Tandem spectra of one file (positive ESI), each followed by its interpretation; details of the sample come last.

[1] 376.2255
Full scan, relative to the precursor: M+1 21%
strong (>30%): 70.0653 [C4H8N+] 86.0965 [C5H12N+] 120.0809 [C8H10N+]
medium (5-30%): 56.0499 [C3H6N+] 61.0109 [C2H5S+] 69.0700 [C5H9+] 72.0809 [C4H10N+] 103.0543 [C8H7+] 104.0530 [C4H10NS+] 116.0708 [C5H10NO2+] 227.1754 [C12H23N2O2+] 245.1319 [C11H21N2O2S+] 261.1606 [C15H21N2O2+] 376.2240 [C17H34N3O4S+ (precursor)]
-> Likely formula C17H33N3O4S ([M+H]+, ion C17H34N3O4S+). RT 7.1 min. Collision energy 53.

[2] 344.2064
strong (>30%): 72.0809 [C4H10N+] 85.0285 [C4H5O2+] 86.0965 [C5H12N+] 213.1600 344.2070 [C17H30NO6+ (precursor)]
medium (5-30%): 55.0547 [C4H7+] 60.0811 [C3H10N+] 67.0544 [C5H7+] 69.0700 [C5H9+] 91.0545 [C7H7+] 95.0856 [C7H11+] 119.0854 [C9H11+] 185.1651
weak (<5%): 231.1710
-> A weak lead: CAR 10:2;O2, C17H29NO6, [M+H]+. The spectrum may be mixed. RT 7.1 min. Collision energy 53.

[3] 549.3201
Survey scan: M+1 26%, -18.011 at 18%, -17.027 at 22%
strong (>30%): 91.0543 [C7H7+] 105.0702 [C8H9+] 126.0222 [C2H8NO3S+] 514.2837 [C26H44NO7S+ (H2O + NH3 lost)] 532.2938 [C26H46NO8S+ (NH3 lost)]
medium (5-30%): 55.0546 [C4H7+] 67.0543 [C5H7+] 79.0543 [C6H7+] 128.0622 [C10H8+•] 141.0701 [C11H9+] 155.0856 [C12H11+] 478.2634 [C26H40NO5S+ (H9NO3 lost)] 496.2732 [C26H42NO6S+ (2 H2O + NH3 lost)] 549.3209 [C26H49N2O8S+ (precursor)]
-> Best ion formula, uncertain: C26H49N2O8S+. Another ion of the same compound would help confirm this. RT 7.2 min. Collision energy 53.

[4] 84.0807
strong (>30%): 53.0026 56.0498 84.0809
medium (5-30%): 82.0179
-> Likely formula C5H9N ([M+H]+, ion C5H10N+). The spectrum may be mixed. RT 7.2 min. Collision energy 53.

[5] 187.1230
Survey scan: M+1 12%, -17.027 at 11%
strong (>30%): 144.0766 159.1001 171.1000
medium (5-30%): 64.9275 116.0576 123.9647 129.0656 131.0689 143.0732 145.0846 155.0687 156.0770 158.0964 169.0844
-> Best ion formula, uncertain: C12H15N2+. Much of the strong signal is not assigned to this ion. RT 7.2 min. Collision energy 53.

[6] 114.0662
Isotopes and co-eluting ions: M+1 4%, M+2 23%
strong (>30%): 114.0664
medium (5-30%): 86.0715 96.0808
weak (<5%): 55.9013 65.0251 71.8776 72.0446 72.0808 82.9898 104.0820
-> Likely formula C4H7N3O ([M+H]+, ion C4H8N3O+). RT 7.3 min. Collision energy 53.

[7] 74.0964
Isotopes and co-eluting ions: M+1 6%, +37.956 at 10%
strong (>30%): 74.0965 [C4H12N+ (precursor)]
medium (5-30%): 57.0703 [C4H9+ (NH3 lost)]
weak (<5%): 56.0498
-> The ion is C4H12N+. Likely class: Organonitrogen compounds. RT 7.3 min. Collision energy 53.

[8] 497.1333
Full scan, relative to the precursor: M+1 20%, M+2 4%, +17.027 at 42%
strong (>30%): 76.0217 [C2H6NS+] 84.0445 [C4H6NO+] 130.0501 [C5H8NO3+] 350.1015
medium (5-30%): 56.0500 [C3H6N+] 58.9954 [C2H3S+] 65.0388 [C5H5+] 92.0496 [C6H6N+] 95.0494 [C6H7O+] 142.0329 [C6H8NOS+] 148.0396 [C8H6NO2+] 189.0341 275.0711 [C18H11O3+] 422.0991
-> Likely formula C20H24N4O9S ([M+H]+, ion C20H25N4O9S+). RT 7.3 min. Collision energy 53.

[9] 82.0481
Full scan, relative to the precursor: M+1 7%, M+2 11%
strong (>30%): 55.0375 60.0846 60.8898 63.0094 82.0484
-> The ion is C4H5N2+. The selected precursor is its M+1 isotope peak. RT 7.3 min. Collision energy 53.

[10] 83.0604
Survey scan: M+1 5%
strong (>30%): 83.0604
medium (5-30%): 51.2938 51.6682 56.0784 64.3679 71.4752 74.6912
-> The ion is C4H7N2+. This scan alone may not settle the call. Much of the strong signal is not assigned to this ion. RT 7.3 min. Collision energy 53.

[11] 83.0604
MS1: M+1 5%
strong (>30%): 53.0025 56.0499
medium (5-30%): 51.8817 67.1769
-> Likely formula C4H6N2 ([M+H]+, ion C4H7N2+). Much of the strong signal is not assigned to this ion. RT 7.3 min. Collision energy 53.

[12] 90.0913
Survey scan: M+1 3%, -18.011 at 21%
strong (>30%): 72.0809 [C4H10N+ (H2O lost)] 90.0915 [C4H12NO+ (precursor)]
medium (5-30%): 70.0653
weak (<5%): 57.0576
-> Likely Dimethylethanolamine, CN(C)CCO (C4H11NO, [M+H]+). RT 7.3 min. Collision energy 53.
Candidates for C4H11NO [M+H]+, with the chance of each: Dimethylethanolamine, CN(C)CCO (0.77); something else (0.23)

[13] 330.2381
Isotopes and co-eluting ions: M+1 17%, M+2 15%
strong (>30%): 72.0809 [C4H10N+] 86.0965 [C5H12N+] 213.1600 [C11H21N2O2+]
medium (5-30%): 55.0547 [C4H7+] 57.0577 69.0700 [C5H9+] 85.0285 [C4H5O2+] 185.1650 [C10H21N2O+] 330.2365 [C16H32N3O4+ (precursor)]
weak (<5%): 56.0499 67.0545 118.0862 217.1558 231.1707
-> [M+H]+ of C16H31N3O4; a weak lead is Val-Val-Ile, CCC(C)C(NC(=O)C(NC(=O)C(N)C(C)C)C(C)C)C(=O)O or something close to it. RT 7.3 min. Collision energy 53.
Candidates for C16H31N3O4 [M+H]+, with the chance of each: Val-Val-Ile, CCC(C)C(NC(=O)C(NC(=O)C(N)C(C)C)C(C)C)C(=O)O (0.21); Val-Ile-Val, CCC(C)C(NC(=O)C(N)C(C)C)C(=O)NC(C(=O)O)C(C)C (0.13); something else (0.66)

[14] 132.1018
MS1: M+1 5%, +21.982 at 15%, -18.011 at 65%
strong (>30%): 86.0965 [C5H12N+ (CH2O2 lost)]
medium (5-30%): 55.0545 [C4H7+ (C2H7NO2 lost)] 72.0809 [C4H10N+ (C2H4O2 lost)] 92.0030 132.1022 [C6H14NO2+ (precursor)]
-> Likely formula C6H13NO2 ([M+H]+, ion C6H14NO2+). Likely class: Carboxylic acids and derivatives. RT 7.3 min. Collision energy 53.
Candidates for C6H13NO2 [M+H]+, with the chance of each: Leucine, CC(C)CC(N)C(=O)O (0.27); something else (0.73)

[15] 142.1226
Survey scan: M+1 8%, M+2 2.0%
strong (>30%): 101.0789 142.1229 [C8H16NO+ (precursor)]
medium (5-30%): 68.0497 [C4H6N+ (C4H10O lost)] 84.0809 [C5H10N+ (C3H6O lost)] 96.0810 [C6H10N+ (C2H6O lost)] 100.0757 [C5H10NO+ (C3H6 lost)] 118.0765
-> The ion is C8H16NO+. RT 7.3 min. Collision energy 53.

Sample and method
Species: Mus musculus
Mass spectrometer: Thermo Q Exactive Orbitrap
Time: 4 h after injection
Treatment: vehicle (saline)
Material: duodenum intestinal content
Sample metadata: sample source: Intestinal content; treatment group: Vehicle; chromatography: HILIC; Merck SeQuant ZIC-HILIC (150 x 2.1 mm, 5 µm)
Data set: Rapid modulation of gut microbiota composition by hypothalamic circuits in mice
